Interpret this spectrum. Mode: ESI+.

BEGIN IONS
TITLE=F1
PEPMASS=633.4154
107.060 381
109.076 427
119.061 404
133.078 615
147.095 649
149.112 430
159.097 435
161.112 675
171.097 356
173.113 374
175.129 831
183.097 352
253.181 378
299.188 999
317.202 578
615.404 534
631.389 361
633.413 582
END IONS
Best ion formula, uncertain: C40H57O6+. This ion alone may not settle the call. Much of the strong signal is not assigned to this ion. Retention time: 7.1 min.

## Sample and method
Organism or sample type: Sarcophyton glaucum
MS platform: maXis
Preparation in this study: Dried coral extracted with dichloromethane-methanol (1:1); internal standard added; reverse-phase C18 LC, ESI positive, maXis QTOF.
Material: soft coral tissue, dried
Method: C18 reverse phase, ESI positive, maXis
Extract: dichloromethane-methanol (1:1)
Latitude and longitude as deposited: 7.18 N, 134.36 E
Genotype: clade F
Project: Sarcophyton coral samples from Palau
Keywords: coral
MassIVE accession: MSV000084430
